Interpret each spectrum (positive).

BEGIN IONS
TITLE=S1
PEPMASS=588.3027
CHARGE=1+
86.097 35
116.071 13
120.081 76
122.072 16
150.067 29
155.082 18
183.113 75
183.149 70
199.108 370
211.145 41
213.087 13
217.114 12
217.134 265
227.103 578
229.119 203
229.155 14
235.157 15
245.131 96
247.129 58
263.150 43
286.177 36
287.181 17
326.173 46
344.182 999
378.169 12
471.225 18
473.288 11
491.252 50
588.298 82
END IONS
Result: Ion C29H42N5O8+, likely [M+H]+ of C29H41N5O8; structure open. It comes off at 2.7 min.
Chance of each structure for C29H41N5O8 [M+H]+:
0.22 CC(C)C(NC(=O)C(CCC(=O)O)NC(=O)C1CCCN1C(=O)C(Cc1ccccc1)NC(=O)C1CCCN1)C(=O)O (in silico)
0.78 other
Peak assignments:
m/z 120.081 C8H10N+
m/z 183.113 C9H15N2O2+
m/z 183.149 C10H19N2O+
m/z 199.108 C9H15N2O3+
m/z 211.145 C11H19N2O2+
m/z 217.134 C13H17N2O+
m/z 227.103 C10H15N2O4+
m/z 229.119 C10H17N2O4+
m/z 247.129 C10H19N2O5+
m/z 344.182 C15H26N3O6+
m/z 588.298 precursor

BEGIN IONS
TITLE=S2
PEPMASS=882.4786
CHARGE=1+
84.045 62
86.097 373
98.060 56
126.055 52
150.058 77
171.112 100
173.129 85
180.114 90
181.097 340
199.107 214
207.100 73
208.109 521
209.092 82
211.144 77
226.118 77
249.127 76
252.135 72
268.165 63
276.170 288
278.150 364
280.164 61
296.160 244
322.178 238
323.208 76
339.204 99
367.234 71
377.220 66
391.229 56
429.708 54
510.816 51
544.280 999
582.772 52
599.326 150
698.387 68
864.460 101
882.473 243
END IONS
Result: Small ions: 173.129 C8H17N2O2+, 126.055 C6H8NO2+, 98.060 C5H8NO+, 86.097 C5H12N+, 84.045 C4H6NO+. Often a marker: 86.097 (leucine or isoleucine immonium); isomers are possible. It comes off at 2.8 min.

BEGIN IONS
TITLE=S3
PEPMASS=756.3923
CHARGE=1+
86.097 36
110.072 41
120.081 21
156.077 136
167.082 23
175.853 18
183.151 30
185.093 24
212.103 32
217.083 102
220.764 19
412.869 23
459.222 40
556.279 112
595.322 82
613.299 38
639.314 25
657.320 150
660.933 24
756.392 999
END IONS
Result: Small ions: 167.082 C8H11N2O2+, 120.081 C8H10N+, 86.097 C5H12N+. Often a marker: 86.097 (leucine or isoleucine immonium); isomers are possible. It comes off at 2.7 min.

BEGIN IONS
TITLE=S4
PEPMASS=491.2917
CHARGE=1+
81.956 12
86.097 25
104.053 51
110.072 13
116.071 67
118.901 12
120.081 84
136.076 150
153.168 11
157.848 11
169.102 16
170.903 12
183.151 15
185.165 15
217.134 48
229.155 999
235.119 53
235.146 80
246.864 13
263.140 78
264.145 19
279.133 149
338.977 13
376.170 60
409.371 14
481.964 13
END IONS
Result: Small ions: 136.076 C8H10NO+, 120.081 C8H10N+, 116.071 C5H10NO2+. Often a marker: 136.076 (tyrosine immonium); isomers are possible. It comes off at 2.7 min.

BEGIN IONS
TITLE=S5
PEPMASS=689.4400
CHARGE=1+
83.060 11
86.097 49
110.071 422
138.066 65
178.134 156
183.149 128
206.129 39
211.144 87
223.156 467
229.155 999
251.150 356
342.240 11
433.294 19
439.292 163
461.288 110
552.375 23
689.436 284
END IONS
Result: Small ions: 138.066 C6H8N3O+, 110.071 C5H8N3+. Often a marker: 110.071 (histidine immonium); isomers are possible. It comes off at 2.7 min.

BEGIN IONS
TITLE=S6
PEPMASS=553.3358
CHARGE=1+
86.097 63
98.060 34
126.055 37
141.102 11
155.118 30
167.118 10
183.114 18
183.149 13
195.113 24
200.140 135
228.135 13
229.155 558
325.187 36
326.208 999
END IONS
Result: [M+H]+ of C26H44N6O7; a weak lead is CCC(C)C(NC(=O)C(N)CC(N)=O)C(=O)N1CCCC1C(=O)N1CCCC1C(=O)NC(CC(C)C)C(=O)O or something close to it. Likely class: Polypeptides. It comes off at 2.7 min.
Chance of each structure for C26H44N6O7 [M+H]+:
0.30 CCC(C)C(NC(=O)C(N)CC(N)=O)C(=O)N1CCCC1C(=O)N1CCCC1C(=O)NC(CC(C)C)C(=O)O
0.10 CCC(C)C(NC(=O)C1CCCN1C(=O)C1CCCN1C(=O)C(NC(=O)C(N)CC(N)=O)C(C)CC)C(=O)O (in silico)
0.60 other
Peak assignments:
m/z 86.097 C5H12N+
m/z 200.140 C9H18N3O2+
m/z 229.155 C11H21N2O3+
m/z 326.208 C16H28N3O4+

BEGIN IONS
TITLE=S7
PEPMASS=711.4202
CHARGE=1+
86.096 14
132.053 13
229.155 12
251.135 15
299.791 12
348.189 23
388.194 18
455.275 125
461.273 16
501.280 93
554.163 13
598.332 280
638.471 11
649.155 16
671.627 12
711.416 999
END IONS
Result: Ion C34H56N8NaO7+, likely [M+Na]+ of C34H56N8O7; structure open. It comes off at 2.9 min.
Chance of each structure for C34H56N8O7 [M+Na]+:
0.27 CC(C)CC(NC(=O)C1CCCN1C(=O)C(CC(C)C)NC(=O)C1CCCN1C(=O)C(CC(C)C)NC(=O)C(N)Cc1cnc[nH]1)C(=O)O
0.73 other
Peak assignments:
m/z 86.096 C5H12N+
m/z 132.053 C5H7N3Na+
m/z 229.155 C11H21N2O3+
m/z 388.194 C14H26N7O6+
m/z 711.416 precursor

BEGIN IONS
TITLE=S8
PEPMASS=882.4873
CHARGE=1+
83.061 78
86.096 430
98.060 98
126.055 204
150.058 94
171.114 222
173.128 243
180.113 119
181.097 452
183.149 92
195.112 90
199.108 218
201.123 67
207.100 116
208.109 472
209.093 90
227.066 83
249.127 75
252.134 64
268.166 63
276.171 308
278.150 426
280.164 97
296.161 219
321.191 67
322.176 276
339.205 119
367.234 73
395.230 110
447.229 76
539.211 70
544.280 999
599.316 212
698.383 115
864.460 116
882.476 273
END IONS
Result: Small ions: 126.055 C6H8NO2+, 98.060 C5H8NO+, 86.096 C5H12N+, 83.061 C4H7N2+. Often a marker: 86.096 (leucine or isoleucine immonium); isomers are possible. It comes off at 2.7 min.

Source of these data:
Organisms in the study include: Pseudomonas, Bacillus
MS platform: Q Exactive
Study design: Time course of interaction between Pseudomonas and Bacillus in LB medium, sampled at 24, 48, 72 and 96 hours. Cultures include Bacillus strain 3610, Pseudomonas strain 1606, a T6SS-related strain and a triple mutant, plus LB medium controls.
Medium: LB
Strain: 3610
Time: 96 hours
Project: Pseud Bac timecourse
Repository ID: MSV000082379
